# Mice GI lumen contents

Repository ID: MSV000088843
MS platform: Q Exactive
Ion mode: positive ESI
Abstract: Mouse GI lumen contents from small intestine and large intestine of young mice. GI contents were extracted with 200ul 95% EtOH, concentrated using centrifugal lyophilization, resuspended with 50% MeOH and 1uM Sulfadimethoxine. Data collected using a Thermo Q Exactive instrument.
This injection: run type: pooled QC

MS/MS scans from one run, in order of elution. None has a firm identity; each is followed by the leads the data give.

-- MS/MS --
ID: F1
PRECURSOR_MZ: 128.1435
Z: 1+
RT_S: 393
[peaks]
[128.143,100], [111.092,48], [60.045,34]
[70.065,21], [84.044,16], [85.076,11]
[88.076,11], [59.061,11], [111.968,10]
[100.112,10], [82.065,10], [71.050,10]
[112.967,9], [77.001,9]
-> Best ion formula, uncertain: C8H18N+. Much of the strong signal is not assigned to this ion.

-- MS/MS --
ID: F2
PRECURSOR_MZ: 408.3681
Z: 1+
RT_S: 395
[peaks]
[89.060,100], [195.123,98] (C8H19O5+), [133.086,48]
[151.096,9] (C6H15O4+), [177.112,8], [196.126,8]
[107.070,7] (C4H11O3+), [90.063,4]
-> [M+NH4]+ of C22H46O5; a weak lead is 2-[2-[2-(2-tetradecoxyethoxy)ethoxy]ethoxy]ethanol, CCCCCCCCCCCCCCOCCOCCOCCOCCO or something close to it. Likely class: Organooxygen compounds.
Candidates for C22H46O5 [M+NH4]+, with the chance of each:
- 0.64 2-[2-[2-(2-tetradecoxyethoxy)ethoxy]ethoxy]ethanol, CCCCCCCCCCCCCCOCCOCCOCCOCCO
- 0.36 other

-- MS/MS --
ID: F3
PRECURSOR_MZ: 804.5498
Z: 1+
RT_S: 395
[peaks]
[146.982,100] (C2H5NaO4P+), [86.096,63] (C5H12N+), [184.073,48]
[67.054,9] (C5H7+), [81.070,9] (C6H9+), [95.085,8] (C7H11+)
[57.070,7] (C4H9+), [105.070,5] (C8H9+), [652.472,5]
[726.433,5], [750.410,5], [109.101,5] (C8H13+)
[313.273,5] (C19H37O3+), [470.558,4]
-> Likely formula C44H80NO8P ([M+Na]+, ion C44H80NNaO8P+). Likely class: Glycerophospholipids.
